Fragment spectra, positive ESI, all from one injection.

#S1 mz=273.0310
- 111.984 (102) C4H2NOS+
- 116.047 (65) C8H6N+
- 129.996 (69) C4H4NO2S+
- 144.043 (999) C9H6NO+
- 145.044 (101)
Assignment: [M+H]+ of C13H8N2O3S, probably Indolokine A5, O=C(O)c1csc(C(=O)c2c[nH]c3ccccc23)n1. Estimated probability 0.74. Eluted at 338 s.
Structure candidates for C13H8N2O3S [M+H]+, most likely first: Indolokine A5, O=C(O)c1csc(C(=O)c2c[nH]c3ccccc23)n1, p=0.74; 1H-indole-3-carbonyl 1,3-thiazole-4-carboxylate, O=C(OC(=O)c1c[nH]c2ccccc12)c1cscn1, p=0.03; none of these, p=0.23

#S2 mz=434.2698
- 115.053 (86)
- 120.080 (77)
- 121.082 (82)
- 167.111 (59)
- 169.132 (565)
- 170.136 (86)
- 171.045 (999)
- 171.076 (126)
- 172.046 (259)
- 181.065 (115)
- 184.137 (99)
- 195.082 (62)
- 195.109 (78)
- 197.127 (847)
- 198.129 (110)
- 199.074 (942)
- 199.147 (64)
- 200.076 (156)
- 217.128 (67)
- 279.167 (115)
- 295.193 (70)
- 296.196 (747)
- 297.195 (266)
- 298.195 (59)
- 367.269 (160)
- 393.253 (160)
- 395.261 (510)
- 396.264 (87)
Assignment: Fragments with one fitting formula: 120.080 C8H10N+, 115.053 C9H7+. Eluted at 326 s.

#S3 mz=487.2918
- 84.043 (68) C4H6NO+
- 90.056 (65)
- 105.071 (78)
- 116.070 (142) C5H10NO2+
- 132.077 (360)
- 136.071 (87) C3H10N3O3+
- 160.079 (85)
- 188.141 (879) C13H18N+
- 189.102 (71) C11H13N2O+
- 189.148 (177) C10H21O3+
- 211.144 (67) C11H19N2O2+
- 213.121 (135) C10H17N2O3+
- 215.139 (740) C10H19N2O3+
- 216.142 (79)
- 229.138 (566)
- 230.144 (105)
- 230.171 (67)
- 244.125 (215)
- 245.163 (999) C15H21N2O+
- 246.166 (104)
- 257.124 (106)
- 273.158 (438) C16H21N2O2+
- 274.168 (109)
- 321.106 (82)
- 354.167 (80) C21H24NO4+
- 374.202 (450) C20H28N3O4+
- 375.207 (78)
- 469.235 (80)
Assignment: Best ion formula, uncertain: C26H39N4O5+. Estimated probability 0.75. Eluted at 300 s.

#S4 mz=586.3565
- 120.062 (82)
- 136.077 (64)
- 181.094 (68)
- 183.152 (401)
- 189.089 (60) C12H13O2+
- 199.106 (64) C9H15N2O3+
- 211.145 (334)
- 212.144 (93)
- 229.150 (152)
- 244.142 (98) C14H18N3O+
- 255.113 (68) C15H15N2O2+
- 263.139 (999)
- 264.142 (79)
- 282.099 (76)
- 310.208 (61)
- 324.228 (116)
- 326.173 (78) C20H24NO3+
- 340.241 (79) C14H34N3O6+
- 342.248 (85) C16H32N5O3+
- 374.131 (63) C18H20N3O6+
- 377.235 (78) C16H33N4O6+
- 381.258 (59)
- 440.914 (59)
- 456.686 (63)
- 475.997 (67)
- 478.681 (68)
- 558.014 (287)
- 586.362 (189) precursor
Assignment: Likely formula C31H47N5O6 ([M+H]+, ion C31H48N5O6+). This scan alone may not settle the call. Estimated probability 0.89. Eluted at 304 s.

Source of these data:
Source: Staphylococcus aureus
Mass spectrometer: impact
Strain: LAC
Medium: RPMI + 10% LB
Time: 3.5 h
Method: positive polarity, MS2
Dataset: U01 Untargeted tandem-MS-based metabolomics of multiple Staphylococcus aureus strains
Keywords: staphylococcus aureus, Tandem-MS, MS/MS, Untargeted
